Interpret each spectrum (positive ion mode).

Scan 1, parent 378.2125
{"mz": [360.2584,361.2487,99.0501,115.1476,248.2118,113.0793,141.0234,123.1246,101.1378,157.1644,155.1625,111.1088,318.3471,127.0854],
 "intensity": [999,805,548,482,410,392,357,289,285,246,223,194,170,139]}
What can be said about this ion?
Small ions: 115.1476 C8H19+. RT 429 s.

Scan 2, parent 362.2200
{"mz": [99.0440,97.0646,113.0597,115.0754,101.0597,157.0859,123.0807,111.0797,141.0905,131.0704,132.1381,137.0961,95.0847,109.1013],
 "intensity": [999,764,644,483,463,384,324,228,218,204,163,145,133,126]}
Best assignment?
Small ions: 137.0961 C9H13O+, 132.1381 C7H18NO+, 131.0704 C6H11O3+, 123.0807 C8H11O+, 115.0754 C6H11O2+, 113.0597 C6H9O2+, 109.1013 C8H13+, 101.0597 C5H9O2+, 99.0440 C5H7O2+, 95.0847 C7H11+. RT 429 s.

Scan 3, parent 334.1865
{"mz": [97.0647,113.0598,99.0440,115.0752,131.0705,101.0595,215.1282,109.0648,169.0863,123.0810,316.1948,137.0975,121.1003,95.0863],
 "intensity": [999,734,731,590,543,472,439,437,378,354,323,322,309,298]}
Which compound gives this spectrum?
Likely formula C15H24O7 ([M+NH4]+, ion C15H28NO7+). A better scan would help confirm this. RT 430 s.
Assigned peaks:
m/z 95.0863 C7H11+
m/z 97.0647 C6H9O+
m/z 99.0440 C5H7O2+
m/z 101.0595 C5H9O2+
m/z 109.0648 C7H9O+
m/z 113.0598 C6H9O2+
m/z 115.0752 C6H11O2+
m/z 121.1003 C9H13+
m/z 123.0810 C8H11O+
m/z 131.0705 C6H11O3+
m/z 169.0863 C9H13O3+
m/z 215.1282 C11H19O4+

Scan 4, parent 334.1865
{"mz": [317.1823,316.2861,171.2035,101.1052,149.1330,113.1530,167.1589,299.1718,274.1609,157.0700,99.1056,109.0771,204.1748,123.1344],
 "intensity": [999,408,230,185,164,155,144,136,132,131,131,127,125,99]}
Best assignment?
Ion formula probably C15H28NO7+. A better scan would help confirm this. RT 431 s.

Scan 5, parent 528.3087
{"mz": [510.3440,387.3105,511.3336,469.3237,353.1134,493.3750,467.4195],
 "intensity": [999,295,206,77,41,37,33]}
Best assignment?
Ion formula C27H47NO7P+; adduct and structure open. A better scan would help confirm this. RT 434 s.

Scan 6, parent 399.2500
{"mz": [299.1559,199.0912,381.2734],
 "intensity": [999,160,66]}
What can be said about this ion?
Ion formula C18H40O7P+; adduct and structure open. A better scan would help confirm this. Much of the strong signal is not assigned to this ion. RT 435 s.

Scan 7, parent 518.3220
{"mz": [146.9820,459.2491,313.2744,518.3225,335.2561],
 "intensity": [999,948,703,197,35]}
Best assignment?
Tentatively the lipid LPC 16:0 (C24H50NO7P, [M+Na]+). RT 436 s.
Assigned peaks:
m/z 146.9820 C2H5NaO4P+
m/z 313.2744 C19H37O3+
m/z 459.2491 C21H41NaO7P+
m/z 518.3225 C24H50NNaO7P+ precursor

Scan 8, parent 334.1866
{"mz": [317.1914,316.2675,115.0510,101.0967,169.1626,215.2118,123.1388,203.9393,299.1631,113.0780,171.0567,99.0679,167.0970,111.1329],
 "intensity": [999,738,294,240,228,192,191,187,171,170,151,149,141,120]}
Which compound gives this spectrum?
Ion formula probably C15H28NO7+. A better scan would help confirm this. RT 440 s.

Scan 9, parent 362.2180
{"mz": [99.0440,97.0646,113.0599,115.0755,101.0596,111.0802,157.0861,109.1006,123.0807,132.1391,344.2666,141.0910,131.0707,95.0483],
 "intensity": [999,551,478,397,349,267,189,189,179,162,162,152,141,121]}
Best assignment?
Likely formula C17H28O7 ([M+NH4]+, ion C17H32NO7+). RT 442 s.
Assigned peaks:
m/z 95.0483 C6H7O+
m/z 97.0646 C6H9O+
m/z 99.0440 C5H7O2+
m/z 101.0596 C5H9O2+
m/z 109.1006 C8H13+
m/z 111.0802 C7H11O+
m/z 113.0599 C6H9O2+
m/z 115.0755 C6H11O2+
m/z 123.0807 C8H11O+
m/z 131.0707 C6H11O3+
m/z 141.0910 C8H13O2+
m/z 157.0861 C8H13O3+

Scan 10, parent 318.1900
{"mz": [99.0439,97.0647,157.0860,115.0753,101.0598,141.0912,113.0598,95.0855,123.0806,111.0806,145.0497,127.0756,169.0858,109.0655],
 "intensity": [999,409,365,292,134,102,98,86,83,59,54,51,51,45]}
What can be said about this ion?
Likely formula C15H24O6 ([M+NH4]+, ion C15H28NO6+). RT 444 s.
Assigned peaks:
m/z 95.0855 C7H11+
m/z 97.0647 C6H9O+
m/z 99.0439 C5H7O2+
m/z 101.0598 C5H9O2+
m/z 109.0655 C7H9O+
m/z 111.0806 C7H11O+
m/z 113.0598 C6H9O2+
m/z 115.0753 C6H11O2+
m/z 123.0806 C8H11O+
m/z 127.0756 C7H11O2+
m/z 141.0912 C8H13O2+
m/z 145.0497 C6H9O4+
m/z 157.0860 C8H13O3+
m/z 169.0858 C9H13O3+
Chance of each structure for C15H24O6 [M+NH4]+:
CC=COC1C(C2COC(C)(C)O2)OC2OC(C)(C)OC21, p=0.11
something else, p=0.89

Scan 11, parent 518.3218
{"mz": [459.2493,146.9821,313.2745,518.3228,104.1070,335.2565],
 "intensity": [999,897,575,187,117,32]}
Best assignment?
Tentatively the lipid LPC 16:0 (C24H50NO7P, [M+Na]+). RT 446 s.
Assigned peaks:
m/z 104.1070 C5H14NO+
m/z 146.9821 C2H5NaO4P+
m/z 313.2745 C19H37O3+
m/z 459.2493 C21H41NaO7P+
m/z 518.3228 C24H50NNaO7P+ precursor

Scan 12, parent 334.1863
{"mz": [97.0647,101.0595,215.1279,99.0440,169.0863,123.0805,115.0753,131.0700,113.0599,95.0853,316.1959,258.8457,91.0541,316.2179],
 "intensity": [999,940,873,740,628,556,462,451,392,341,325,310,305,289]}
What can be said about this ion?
Likely formula C15H24O7 ([M+NH4]+, ion C15H28NO7+). A better scan would help confirm this. RT 450 s.
Assigned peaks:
m/z 91.0541 C7H7+
m/z 95.0853 C7H11+
m/z 97.0647 C6H9O+
m/z 99.0440 C5H7O2+
m/z 101.0595 C5H9O2+
m/z 113.0599 C6H9O2+
m/z 115.0753 C6H11O2+
m/z 123.0805 C8H11O+
m/z 131.0700 C6H11O3+
m/z 169.0863 C9H13O3+
m/z 215.1279 C11H19O4+

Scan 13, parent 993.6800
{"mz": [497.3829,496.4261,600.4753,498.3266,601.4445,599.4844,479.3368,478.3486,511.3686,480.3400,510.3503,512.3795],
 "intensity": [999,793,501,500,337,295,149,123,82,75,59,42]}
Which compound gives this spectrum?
Ion formula probably C48H101N2O14P2+. What was isolated is the M+2 isotope of that ion. RT 455 s.

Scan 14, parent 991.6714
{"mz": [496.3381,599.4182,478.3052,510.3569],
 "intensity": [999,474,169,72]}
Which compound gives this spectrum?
Ion formula C48H101N2O14P2+; adduct and structure open. A better scan would help confirm this. RT 461 s.
Assigned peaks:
m/z 478.3052 C20H50NO7P2+
m/z 599.4182 C30H65O7P2+

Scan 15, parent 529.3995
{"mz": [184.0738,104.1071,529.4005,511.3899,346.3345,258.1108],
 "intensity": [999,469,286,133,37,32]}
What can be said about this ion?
Mass differences fit H2O to 511.3899. Small ions: 104.1071 C5H14NO+. Often a marker: 104.1071 (choline); isomers are possible. RT 463 s.

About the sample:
Mass spectrometer: LTQ Velos ETD
This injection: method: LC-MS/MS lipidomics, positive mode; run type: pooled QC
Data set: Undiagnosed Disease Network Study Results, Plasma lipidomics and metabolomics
